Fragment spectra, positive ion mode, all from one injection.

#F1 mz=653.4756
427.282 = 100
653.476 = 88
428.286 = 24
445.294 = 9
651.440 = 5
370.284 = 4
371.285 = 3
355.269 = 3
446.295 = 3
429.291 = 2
[M+Na]+ of C39H66O6; a weak lead is CCCCC=CCCCCCCCCC(=O)OC1CCC2(C)C(C1)CC(O)C1C2CC(O)C2(C)C(C(C)CCC(=O)O)CCC12 or something close to it. Likely class: Steroids and steroid derivatives. Another ion of the same compound would help confirm this. Estimated probability 0.69. Observed at 6.0 min.

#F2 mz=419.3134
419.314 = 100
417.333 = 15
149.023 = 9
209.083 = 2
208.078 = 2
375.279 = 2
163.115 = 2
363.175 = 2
Ion formula probably C24H44NaO4+. This scan alone may not settle the call. Observed at 6.0 min.

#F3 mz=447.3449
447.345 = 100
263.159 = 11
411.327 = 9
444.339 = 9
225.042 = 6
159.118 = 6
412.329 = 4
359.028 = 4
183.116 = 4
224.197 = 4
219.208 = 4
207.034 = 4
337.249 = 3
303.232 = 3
Ion formula probably C26H48NaO4+. Another ion of the same compound would help confirm this. Observed at 6.0 min.

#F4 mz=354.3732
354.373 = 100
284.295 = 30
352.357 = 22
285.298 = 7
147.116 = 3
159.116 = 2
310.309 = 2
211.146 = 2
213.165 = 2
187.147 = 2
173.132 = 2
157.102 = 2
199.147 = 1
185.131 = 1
[M+H]+ of C23H47NO; probably amylamine-C18:0, CCCCCCCCCCCCCCCCCC(=O)NCCCCC or a near isomer. Estimated probability 0.74. Observed at 6.1 min.

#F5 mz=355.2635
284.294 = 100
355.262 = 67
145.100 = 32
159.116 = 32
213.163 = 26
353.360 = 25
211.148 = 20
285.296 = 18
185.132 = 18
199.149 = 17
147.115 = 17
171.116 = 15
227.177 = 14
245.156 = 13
Likely formula C24H38O4 ([M+H-2H2O]+, ion C24H35O2+). Observed at 6.1 min.

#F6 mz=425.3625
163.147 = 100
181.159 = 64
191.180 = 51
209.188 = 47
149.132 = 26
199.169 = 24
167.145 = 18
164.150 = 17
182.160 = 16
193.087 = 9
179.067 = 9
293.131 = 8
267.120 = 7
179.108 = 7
Likely formula C26H48O4 ([M+H]+, ion C26H49O4+). Likely class: Fatty Acyls. This scan alone may not settle the call. Estimated probability 0.78. Observed at 6.1 min.
Possible structures for C26H48O4 [M+H]+ (probability): 3-tridec-12-enoyloxytridecanoic acid, C=CCCCCCCCCCCC(=O)OC(CCCCCCCCCC)CC(=O)O: 0.27; 7-[(Z)-tridec-9-enoyl]oxytridecanoic acid, CCCC=CCCCCCCCC(=O)OC(CCCCCC)CCCCCC(=O)O: 0.04; something else: 0.69

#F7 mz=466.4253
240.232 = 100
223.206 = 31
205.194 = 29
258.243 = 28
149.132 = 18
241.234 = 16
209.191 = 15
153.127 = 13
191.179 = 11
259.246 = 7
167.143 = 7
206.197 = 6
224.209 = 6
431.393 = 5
Likely formula C29H55NO3 ([M+H]+, ion C29H56NO3+). Estimated probability 0.77. Observed at 6.1 min.

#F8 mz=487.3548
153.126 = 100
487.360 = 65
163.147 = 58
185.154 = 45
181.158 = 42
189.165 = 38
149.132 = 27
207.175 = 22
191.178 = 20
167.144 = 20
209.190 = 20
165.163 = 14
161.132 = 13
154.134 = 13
By mass alone: 161.132 C12H17+, 149.132 C11H17+. Formula: undetermined. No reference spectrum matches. Observed at 6.1 min.

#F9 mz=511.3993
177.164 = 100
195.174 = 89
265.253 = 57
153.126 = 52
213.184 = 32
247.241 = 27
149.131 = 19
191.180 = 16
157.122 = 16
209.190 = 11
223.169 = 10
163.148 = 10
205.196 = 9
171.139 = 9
Ion formula probably C30H55O6+. Estimated probability 0.59. Observed at 6.2 min.

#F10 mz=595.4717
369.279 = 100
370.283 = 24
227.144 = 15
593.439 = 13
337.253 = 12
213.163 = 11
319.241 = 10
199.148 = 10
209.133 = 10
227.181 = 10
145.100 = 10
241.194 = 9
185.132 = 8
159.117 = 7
Ion formula probably C39H63O4+. Observed at 6.2 min.

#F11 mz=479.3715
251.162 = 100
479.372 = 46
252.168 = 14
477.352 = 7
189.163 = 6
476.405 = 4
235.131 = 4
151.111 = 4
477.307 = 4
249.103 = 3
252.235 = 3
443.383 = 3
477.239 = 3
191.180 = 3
Likely formula C27H52O5 ([M+Na]+, ion C27H52NaO5+). Likely class: Glycerolipids. Estimated probability 0.91. Observed at 6.2 min.

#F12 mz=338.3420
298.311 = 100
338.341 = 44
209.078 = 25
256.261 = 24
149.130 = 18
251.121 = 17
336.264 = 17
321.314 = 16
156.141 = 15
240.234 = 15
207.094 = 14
Precursor loses NH3 to 321.314. Ion formula C22H44NO+; adduct and structure open. Observed at 6.2 min.

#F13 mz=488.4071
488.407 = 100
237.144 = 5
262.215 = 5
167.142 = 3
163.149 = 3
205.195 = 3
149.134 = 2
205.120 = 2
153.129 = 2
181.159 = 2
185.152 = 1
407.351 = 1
Ion formula C29H55NNaO3+; adduct and structure open. Another ion of the same compound would help confirm this. Observed at 6.3 min.

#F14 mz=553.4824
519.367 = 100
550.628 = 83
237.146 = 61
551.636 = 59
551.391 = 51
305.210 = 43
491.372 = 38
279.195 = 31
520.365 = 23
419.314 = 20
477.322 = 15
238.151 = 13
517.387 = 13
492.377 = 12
Ion formula probably C34H65O5+. This scan alone may not settle the call. Some main peaks are unassigned, so the spectrum may be mixed. Observed at 6.3 min.

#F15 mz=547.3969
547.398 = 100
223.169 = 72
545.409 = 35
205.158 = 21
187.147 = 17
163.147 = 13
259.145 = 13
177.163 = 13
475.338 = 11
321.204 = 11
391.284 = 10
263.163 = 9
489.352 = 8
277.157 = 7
Formula: undetermined. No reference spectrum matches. Observed at 6.3 min.

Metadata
Mass spectrometer: maXis
Study design: Synthetic mixtures of acyl esters were made by esterification with fatty acids of different chain lengths and analysed by LC-MS/MS to create reference MS/MS spectra. These spectra support reverse metabolomics searches of public data. No biological comparison is designed.
Method: LC-MS/MS, maXis Q-ToF, positive mode
Run type: standard
Material: synthetic acyl ester mixture with fatty acid C14:1
Data set: Synthetic mixtures of acyl esters
Tags: acyl esters, lipid
MassIVE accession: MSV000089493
